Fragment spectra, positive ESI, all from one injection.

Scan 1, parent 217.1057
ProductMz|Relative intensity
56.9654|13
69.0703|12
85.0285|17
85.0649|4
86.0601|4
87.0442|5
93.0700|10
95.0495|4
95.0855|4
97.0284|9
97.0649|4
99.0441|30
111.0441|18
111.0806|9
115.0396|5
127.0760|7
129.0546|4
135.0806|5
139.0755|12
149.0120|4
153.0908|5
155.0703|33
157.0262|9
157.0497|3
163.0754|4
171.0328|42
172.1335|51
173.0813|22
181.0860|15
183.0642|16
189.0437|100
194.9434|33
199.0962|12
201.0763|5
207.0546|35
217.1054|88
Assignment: Ion formula probably C9H14N4NaO+. This scan alone may not settle the call. Observed at 0.8 min.

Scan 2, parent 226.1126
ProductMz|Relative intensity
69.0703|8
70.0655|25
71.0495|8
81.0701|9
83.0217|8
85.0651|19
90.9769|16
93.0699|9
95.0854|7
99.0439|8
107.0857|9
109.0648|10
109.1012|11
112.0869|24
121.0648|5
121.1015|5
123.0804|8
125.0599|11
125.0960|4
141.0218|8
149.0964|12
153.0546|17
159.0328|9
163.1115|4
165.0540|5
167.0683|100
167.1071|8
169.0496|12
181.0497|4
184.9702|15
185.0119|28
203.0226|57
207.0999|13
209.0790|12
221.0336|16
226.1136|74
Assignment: Small ions: 107.0857 C8H11+, 81.0701 C6H9+, 70.0655 C4H8N+, 69.0703 C5H9+. Possible markers: 70.0655 (proline immonium). No formula scored well. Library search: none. Observed at 0.8 min.

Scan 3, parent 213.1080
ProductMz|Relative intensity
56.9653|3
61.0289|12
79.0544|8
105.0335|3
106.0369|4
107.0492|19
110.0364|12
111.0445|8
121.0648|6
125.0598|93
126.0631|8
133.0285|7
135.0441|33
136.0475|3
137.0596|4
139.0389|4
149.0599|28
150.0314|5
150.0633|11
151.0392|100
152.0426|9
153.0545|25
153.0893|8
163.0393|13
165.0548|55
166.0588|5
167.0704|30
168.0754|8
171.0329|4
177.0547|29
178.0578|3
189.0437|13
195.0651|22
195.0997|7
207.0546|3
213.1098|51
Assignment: Ion formula probably C9H18NaO4+. The call may need more than this one scan. Some main peaks are unassigned, so the spectrum may be mixed. Observed at 0.9 min.

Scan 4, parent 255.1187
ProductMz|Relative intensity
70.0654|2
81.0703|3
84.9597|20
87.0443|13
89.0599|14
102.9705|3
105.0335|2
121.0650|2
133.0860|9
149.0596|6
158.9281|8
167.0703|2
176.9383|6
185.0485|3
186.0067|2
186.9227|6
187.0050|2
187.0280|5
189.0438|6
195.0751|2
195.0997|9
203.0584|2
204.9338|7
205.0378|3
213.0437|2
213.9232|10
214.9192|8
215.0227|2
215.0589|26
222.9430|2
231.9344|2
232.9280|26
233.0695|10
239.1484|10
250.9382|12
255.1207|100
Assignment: Ion formula probably C11H20NaO5+. This scan alone may not settle the call. Observed at 0.8 min.

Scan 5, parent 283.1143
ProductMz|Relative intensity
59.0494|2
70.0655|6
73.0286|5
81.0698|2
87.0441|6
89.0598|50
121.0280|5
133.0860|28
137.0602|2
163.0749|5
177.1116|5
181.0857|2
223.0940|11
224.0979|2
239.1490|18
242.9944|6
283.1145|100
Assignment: Neutral losses: C2H4O2 to 223.0940. Small ions: 89.0598 C4H9O2+, 87.0441 C4H7O2+, 73.0286 C3H5O2+, 70.0655 C4H8N+. Possible markers: 89.0598 (polyethylene glycol unit). No formula scored well. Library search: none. Observed at 0.9 min.

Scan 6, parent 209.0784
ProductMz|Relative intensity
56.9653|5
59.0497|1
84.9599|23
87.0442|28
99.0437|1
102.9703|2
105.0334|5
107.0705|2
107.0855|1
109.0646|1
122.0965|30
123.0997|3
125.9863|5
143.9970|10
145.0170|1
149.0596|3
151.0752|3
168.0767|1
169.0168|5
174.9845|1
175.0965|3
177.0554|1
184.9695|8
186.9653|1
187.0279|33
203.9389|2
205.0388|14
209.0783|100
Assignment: The ion is C9H14NaO4+. This ion alone may not settle the call. Observed at 0.8 min.

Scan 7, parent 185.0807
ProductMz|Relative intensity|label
55.0184|19|C3H3O+
79.0545|22|C6H7+
84.9599|100|
85.0286|31|C4H5O2+
85.0650|14|C5H9O+
87.0441|19|C4H7O2+
93.0701|24|C7H9+
95.0492|13|C6H7O+
95.0857|11|C7H11+
97.0649|22|C6H9O+
98.0602|51|
102.9703|18|
107.0492|18|C7H7O+
107.0858|14|C8H11+
109.0649|26|C7H9O+
111.0802|11|C7H11O+
113.0961|16|C7H13O+
114.9564|17|
116.9721|19|
117.9798|51|
121.0649|51|C8H9O+
125.0598|35|C7H9O2+
125.0963|15|
126.0551|22|
126.0913|32|
132.9669|11|
138.0914|16|
139.0755|29|C8H11O2+
141.0550|14|C7H9O3+
143.9970|24|
149.0601|27|C9H9O2+
153.0550|14|C8H9O3+
161.9698|15|
166.0863|32|
167.0703|19|C9H11O3+
167.1066|13|
Assignment: Likely formula C9H12O4 ([M+H]+, ion C9H13O4+). Confidence 0.77. Observed at 0.8 min.

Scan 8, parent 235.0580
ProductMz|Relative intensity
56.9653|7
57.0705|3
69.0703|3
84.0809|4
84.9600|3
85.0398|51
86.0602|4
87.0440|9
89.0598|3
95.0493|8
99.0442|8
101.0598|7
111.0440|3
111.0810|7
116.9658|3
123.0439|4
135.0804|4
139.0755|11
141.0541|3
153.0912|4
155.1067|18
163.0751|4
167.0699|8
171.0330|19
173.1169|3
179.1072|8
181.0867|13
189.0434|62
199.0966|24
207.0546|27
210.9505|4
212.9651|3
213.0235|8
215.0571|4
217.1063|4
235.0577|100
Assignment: Ion formula probably C10H12NaO5+. This ion alone may not settle the call. Some main peaks are unassigned, so the spectrum may be mixed. Observed at 0.9 min.

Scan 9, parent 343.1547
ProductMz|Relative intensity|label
87.0441|7|C4H7O2+
89.0597|13|
105.0336|66|C7H5O+
133.0860|7|
163.0755|100|C10H11O2+
164.0788|10|
Assignment: Tentatively Di(propylene glycol) dibenzoate, CC(COCC(C)OC(=O)c1ccccc1)OC(=O)c1ccccc1 (C20H22O5, [M+H]+). Likely class: Benzene and substituted derivatives. Confidence 0.60. Observed at 0.8 min.
Ranked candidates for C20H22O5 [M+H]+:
  Di(propylene glycol) dibenzoate, CC(COCC(C)OC(=O)c1ccccc1)OC(=O)c1ccccc1, p=0.60
  2-(2-benzoyloxypropoxy)propyl benzoate, CC(COC(=O)c1ccccc1)OCC(C)OC(=O)c1ccccc1, p=0.11
  3-(3-benzoyloxypropoxy)propyl benzoate, O=C(OCCCOCCCOC(=O)c1ccccc1)c1ccccc1, p=0.10
  2-(1-benzoyloxypropan-2-yloxy)propyl benzoate, CC(COC(=O)c1ccccc1)OC(C)COC(=O)c1ccccc1, p=0.09
  not listed, p=0.10

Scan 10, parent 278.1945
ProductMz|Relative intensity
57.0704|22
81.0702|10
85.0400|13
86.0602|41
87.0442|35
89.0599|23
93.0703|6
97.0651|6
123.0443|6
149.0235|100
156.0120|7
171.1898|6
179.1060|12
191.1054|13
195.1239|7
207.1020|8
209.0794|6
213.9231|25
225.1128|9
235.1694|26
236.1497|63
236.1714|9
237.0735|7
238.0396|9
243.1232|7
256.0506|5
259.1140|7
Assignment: Small ions: 93.0703 C7H9+, 89.0599 C4H9O2+, 87.0442 C4H7O2+, 86.0602 C4H8NO+, 85.0400 C3H5N2O+, 81.0702 C6H9+, 57.0704 C4H9+. Possible markers: 89.0599 (polyethylene glycol unit). No formula scored well. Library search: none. Observed at 0.9 min.

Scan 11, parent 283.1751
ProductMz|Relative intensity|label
70.0650|5|
73.0284|13|C3H5O2+
81.0698|3|
84.9598|6|
87.0437|6|C4H7O2+
89.0599|100|C4H9O2+
90.0626|4|
112.0868|4|
121.0278|15|C7H5O2+
133.0860|36|C6H13O3+
157.0169|4|
163.0748|5|
175.0282|4|
177.1117|11|C8H17O4+
223.0935|14|
224.2062|3|
239.1503|23|C10H23O6+
239.1688|4|
265.1060|4|
Assignment: [M+H]+ of C12H26O7, probably Hexaethylene glycol, OCCOCCOCCOCCOCCOCCO. Confidence 0.84. Observed at 0.8 min.
Ranked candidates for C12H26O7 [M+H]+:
  Hexaethylene glycol, OCCOCCOCCOCCOCCOCCO, p=0.84
  not listed, p=0.16

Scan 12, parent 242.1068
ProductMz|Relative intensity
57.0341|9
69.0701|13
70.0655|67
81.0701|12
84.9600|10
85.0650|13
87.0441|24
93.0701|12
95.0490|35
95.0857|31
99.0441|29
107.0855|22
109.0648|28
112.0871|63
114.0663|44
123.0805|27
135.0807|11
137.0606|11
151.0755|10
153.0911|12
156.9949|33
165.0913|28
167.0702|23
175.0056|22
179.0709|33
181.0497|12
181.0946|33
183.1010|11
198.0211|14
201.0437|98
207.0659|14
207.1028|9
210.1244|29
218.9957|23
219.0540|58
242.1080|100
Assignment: Small ions: 107.0855 C8H11+, 95.0857 C7H11+, 93.0701 C7H9+, 81.0701 C6H9+, 70.0655 C4H8N+, 69.0701 C5H9+, 57.0341 C3H5O+. Possible markers: 70.0655 (proline immonium). No formula scored well. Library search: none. Observed at 0.8 min.

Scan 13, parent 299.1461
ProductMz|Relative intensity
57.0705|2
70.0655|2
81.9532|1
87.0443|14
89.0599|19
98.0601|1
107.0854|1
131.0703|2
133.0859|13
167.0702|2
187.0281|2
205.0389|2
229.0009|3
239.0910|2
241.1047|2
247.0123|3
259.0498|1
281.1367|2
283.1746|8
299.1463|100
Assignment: Small ions: 107.0854 C8H11+, 89.0599 C4H9O2+, 87.0443 C4H7O2+, 70.0655 C4H8N+, 57.0705 C4H9+. Possible markers: 89.0599 (polyethylene glycol unit). No formula scored well. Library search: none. Observed at 0.8 min.

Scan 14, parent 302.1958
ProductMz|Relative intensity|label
70.0654|5|C4H8N+
81.0702|4|C6H9+
84.9598|3|
89.0235|21|C3H5O3+
95.0858|4|C7H11+
102.0915|100|C5H12NO+
112.0872|3|
123.1169|20|C9H15+
141.0547|4|
145.0865|5|C7H13O3+
151.0392|24|C8H7O3+
154.8079|3|
187.0275|7|
215.0587|5|
255.0549|3|
302.1954|66|C15H28NO5+ (precursor)
Assignment: Tentatively CC1(C)CC(OC(=O)CCC(=O)O)CC(C)(C)N1CCO (C15H27NO5, [M+H]+). Confidence 0.58. Observed at 0.8 min.
Ranked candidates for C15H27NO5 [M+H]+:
  CC1(C)CC(OC(=O)CCC(=O)O)CC(C)(C)N1CCO, p=0.58
  CC1(C)CC(O)CC(C)(C)N1CCOC(=O)CCC(=O)O, p=0.05
  CCON1C(C)(C)CC(OC(=O)CCC(=O)O)CC1(C)C, p=0.04
  CC(O)N1C(C)(C)CC(OC(=O)CCC(=O)O)CC1(C)C, p=0.03
  not listed, p=0.30

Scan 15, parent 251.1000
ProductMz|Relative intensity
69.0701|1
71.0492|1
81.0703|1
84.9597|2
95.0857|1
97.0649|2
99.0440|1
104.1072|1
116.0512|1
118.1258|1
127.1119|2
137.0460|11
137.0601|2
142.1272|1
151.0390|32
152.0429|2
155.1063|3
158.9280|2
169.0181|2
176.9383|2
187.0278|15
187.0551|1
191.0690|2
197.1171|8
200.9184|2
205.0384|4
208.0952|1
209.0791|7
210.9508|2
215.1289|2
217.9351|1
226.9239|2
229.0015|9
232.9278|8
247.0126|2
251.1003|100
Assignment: Ion formula probably C10H16N2NaO4+. This ion alone may not settle the call. Observed at 0.8 min.

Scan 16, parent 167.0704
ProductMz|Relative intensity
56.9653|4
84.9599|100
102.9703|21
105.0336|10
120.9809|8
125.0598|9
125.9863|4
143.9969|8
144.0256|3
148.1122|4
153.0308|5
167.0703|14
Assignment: The ion is C9H11O3+. Some main peaks are unassigned, so the spectrum may be mixed. Observed at 0.9 min.

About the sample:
Source: Homo sapiens
MS platform: Q Exactive
Study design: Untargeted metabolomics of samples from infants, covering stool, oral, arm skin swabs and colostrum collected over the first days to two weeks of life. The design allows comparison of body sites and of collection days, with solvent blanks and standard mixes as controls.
This injection: material: oral cavity swab; time: day 4; extract: ethanol-water (9:1); method: C18 reverse phase, positive ESI, Q Exactive
Repository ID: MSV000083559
